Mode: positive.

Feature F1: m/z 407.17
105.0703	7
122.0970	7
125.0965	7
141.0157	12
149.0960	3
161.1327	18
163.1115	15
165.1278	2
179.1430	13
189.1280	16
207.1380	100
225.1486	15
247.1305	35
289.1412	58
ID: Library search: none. No formula scored well. Fragments with one fitting formula: 161.1327 C12H17+, 125.0965 C8H13O+, 122.0970 C8H12N+, 105.0703 C8H9+. RT = 5.2 min

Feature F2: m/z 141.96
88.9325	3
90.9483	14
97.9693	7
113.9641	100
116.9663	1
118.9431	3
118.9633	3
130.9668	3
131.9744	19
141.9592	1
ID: Likely inorganic or metal-containing ion. Confidence 0.80. RT = 5.2 min

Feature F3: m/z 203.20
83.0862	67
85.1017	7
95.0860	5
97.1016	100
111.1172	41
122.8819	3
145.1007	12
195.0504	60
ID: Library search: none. No formula scored well. Fragments with one fitting formula: 85.1017 C6H13+. RT = 5.2 min

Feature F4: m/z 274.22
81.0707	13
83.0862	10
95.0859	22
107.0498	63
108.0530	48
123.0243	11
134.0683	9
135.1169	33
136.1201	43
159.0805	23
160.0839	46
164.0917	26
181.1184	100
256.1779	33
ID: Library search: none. No formula scored well. Fragments with one fitting formula: 83.0862 C6H11+. RT = 5.2 min

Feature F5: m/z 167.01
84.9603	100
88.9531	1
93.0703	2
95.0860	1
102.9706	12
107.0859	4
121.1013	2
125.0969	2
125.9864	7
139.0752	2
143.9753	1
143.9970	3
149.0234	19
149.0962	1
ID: Likely inorganic or metal-containing ion. Confidence 0.80. RT = 5.2 min

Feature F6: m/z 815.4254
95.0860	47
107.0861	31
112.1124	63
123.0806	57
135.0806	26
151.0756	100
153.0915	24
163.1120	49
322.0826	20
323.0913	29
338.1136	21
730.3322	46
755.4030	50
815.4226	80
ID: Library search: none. No formula scored well. Fragments with one fitting formula: 163.1120 C11H15O+, 135.0806 C9H11O+, 123.0806 C8H11O+, 112.1124 C7H14N+, 107.0861 C8H11+, 95.0860 C7H11+. RT = 5.2 min

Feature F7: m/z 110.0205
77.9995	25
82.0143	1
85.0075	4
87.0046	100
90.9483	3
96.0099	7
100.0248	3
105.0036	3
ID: Reads as magnesium adduct ion (MgC2H4N3O+). Confidence 0.92. RT = 5.3 min

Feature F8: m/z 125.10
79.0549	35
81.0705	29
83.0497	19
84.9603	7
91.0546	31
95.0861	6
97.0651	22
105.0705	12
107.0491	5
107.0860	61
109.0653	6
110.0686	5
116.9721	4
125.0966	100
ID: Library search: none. No formula scored well. RT = 5.3 min

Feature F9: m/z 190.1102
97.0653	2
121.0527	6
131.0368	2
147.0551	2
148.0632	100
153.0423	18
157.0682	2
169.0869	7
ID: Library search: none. No formula scored well. RT = 5.3 min

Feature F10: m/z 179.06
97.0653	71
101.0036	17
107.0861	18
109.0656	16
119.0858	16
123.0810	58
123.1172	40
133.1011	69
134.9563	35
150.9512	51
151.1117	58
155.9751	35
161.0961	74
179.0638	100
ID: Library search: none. No formula scored well. Fragments with one fitting formula: 109.0656 C7H9O+, 97.0653 C6H9O+. RT = 5.3 min

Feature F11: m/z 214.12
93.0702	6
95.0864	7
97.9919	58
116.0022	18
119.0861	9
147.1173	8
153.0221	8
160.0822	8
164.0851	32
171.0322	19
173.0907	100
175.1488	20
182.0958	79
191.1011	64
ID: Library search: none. No formula scored well. Fragments with one fitting formula: 147.1173 C11H15+, 119.0861 C9H11+, 95.0864 C7H11+, 93.0702 C7H9+. RT = 5.3 min

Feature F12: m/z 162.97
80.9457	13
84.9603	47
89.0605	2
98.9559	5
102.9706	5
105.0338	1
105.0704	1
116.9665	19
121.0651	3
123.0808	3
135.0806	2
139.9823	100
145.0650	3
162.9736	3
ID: Likely inorganic or metal-containing ion. Confidence 0.80. RT = 5.3 min

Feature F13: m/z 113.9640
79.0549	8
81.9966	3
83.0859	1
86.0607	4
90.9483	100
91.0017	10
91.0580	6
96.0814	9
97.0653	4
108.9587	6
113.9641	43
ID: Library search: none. No formula scored well. RT = 5.4 min

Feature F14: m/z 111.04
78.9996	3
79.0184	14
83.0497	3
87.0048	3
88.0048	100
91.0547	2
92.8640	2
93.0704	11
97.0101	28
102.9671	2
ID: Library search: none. No formula scored well. RT = 5.4 min

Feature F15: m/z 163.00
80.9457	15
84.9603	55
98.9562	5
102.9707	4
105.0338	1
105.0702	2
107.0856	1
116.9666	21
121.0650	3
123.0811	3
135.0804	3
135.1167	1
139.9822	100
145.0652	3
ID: Likely inorganic or metal-containing ion. Confidence 0.80. RT = 5.4 min

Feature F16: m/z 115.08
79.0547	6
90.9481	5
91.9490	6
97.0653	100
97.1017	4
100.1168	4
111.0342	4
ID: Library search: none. No formula scored well. RT = 5.5 min

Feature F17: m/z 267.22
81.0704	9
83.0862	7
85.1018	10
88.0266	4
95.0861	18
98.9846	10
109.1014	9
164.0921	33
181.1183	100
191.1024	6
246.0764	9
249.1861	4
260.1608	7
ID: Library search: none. No formula scored well. RT = 5.5 min

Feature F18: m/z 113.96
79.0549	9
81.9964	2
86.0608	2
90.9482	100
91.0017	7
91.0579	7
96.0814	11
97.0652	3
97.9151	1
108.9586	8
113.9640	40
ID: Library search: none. No formula scored well. RT = 5.5 min

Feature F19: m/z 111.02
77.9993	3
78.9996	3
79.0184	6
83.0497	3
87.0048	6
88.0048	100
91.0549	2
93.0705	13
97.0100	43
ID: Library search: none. No formula scored well. RT = 5.5 min

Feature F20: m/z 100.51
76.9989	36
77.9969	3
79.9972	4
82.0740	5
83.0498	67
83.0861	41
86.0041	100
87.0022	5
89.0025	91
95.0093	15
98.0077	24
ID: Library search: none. No formula scored well. RT = 5.5 min

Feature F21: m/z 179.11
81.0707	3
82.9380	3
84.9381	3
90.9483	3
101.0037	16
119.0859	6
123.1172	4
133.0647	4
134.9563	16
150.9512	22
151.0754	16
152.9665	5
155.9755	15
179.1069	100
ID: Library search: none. No formula scored well. RT = 5.6 min

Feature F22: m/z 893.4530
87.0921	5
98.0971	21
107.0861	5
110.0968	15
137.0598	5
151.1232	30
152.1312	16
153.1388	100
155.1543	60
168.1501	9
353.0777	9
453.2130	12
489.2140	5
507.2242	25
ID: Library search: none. No formula scored well. Fragments with one fitting formula: 155.1543 C9H19N2+, 153.1388 C9H17N2+, 151.1232 C9H15N2+, 110.0968 C7H12N+, 98.0971 C6H12N+, 87.0921 C4H11N2+. RT = 5.6 min

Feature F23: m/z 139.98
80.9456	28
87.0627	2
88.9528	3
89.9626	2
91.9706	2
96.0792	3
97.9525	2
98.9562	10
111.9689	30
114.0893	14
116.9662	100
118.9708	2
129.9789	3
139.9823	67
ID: Likely inorganic or metal-containing ion. Confidence 0.80. RT = 5.6 min

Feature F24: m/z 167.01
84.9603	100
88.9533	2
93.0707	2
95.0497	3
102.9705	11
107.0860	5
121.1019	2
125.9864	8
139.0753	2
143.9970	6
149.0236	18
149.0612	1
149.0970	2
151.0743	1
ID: Likely inorganic or metal-containing ion. Confidence 0.80. RT = 5.6 min

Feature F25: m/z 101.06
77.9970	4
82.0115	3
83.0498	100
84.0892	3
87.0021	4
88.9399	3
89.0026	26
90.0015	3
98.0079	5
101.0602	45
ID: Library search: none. No formula scored well. Fragments with one fitting formula: 83.0498 C5H7O+. RT = 5.6 min

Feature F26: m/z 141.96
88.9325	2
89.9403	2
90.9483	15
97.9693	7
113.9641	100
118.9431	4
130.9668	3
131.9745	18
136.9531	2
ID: Likely inorganic or metal-containing ion. Confidence 0.80. RT = 5.6 min

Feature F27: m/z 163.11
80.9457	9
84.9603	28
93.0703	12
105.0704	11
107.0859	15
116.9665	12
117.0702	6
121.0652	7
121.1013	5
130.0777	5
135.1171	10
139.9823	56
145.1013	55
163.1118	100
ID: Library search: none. No formula scored well. Fragments with one fitting formula: 145.1013 C11H13+, 135.1171 C10H15+, 121.1013 C9H13+, 117.0702 C9H9+, 107.0859 C8H11+, 105.0704 C8H9+, 93.0703 C7H9+. RT = 5.6 min

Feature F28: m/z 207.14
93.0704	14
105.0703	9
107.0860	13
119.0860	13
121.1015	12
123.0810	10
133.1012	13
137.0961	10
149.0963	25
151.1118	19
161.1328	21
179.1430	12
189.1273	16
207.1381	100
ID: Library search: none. No formula scored well. Fragments with one fitting formula: 161.1328 C12H17+, 149.0963 C10H13O+, 133.1012 C10H13+, 123.0810 C8H11O+, 121.1015 C9H13+, 119.0860 C9H11+, 107.0860 C8H11+, 105.0703 C8H9+, 93.0704 C7H9+. RT = 5.6 min

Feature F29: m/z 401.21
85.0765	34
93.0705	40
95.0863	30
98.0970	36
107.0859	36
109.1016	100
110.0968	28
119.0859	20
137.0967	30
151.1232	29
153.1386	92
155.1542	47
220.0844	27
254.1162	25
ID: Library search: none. No formula scored well. Fragments with one fitting formula: 155.1542 C9H19N2+, 153.1386 C9H17N2+, 151.1232 C9H15N2+, 137.0967 C9H13O+, 119.0859 C9H11+, 110.0968 C7H12N+, 109.1016 C8H13+, 107.0859 C8H11+, 98.0970 C6H12N+, 95.0863 C7H11+, 93.0705 C7H9+, 85.0765 C4H9N2+. RT = 5.7 min

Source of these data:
Instrument: Q Exactive
Preparation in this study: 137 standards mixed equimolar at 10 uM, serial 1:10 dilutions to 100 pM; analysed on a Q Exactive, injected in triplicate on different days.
This injection: dose: 1 uM; method: Q Exactive; run type: standard; material: mixture of 137 standard compounds
Study: 137 Standarts QE No Background
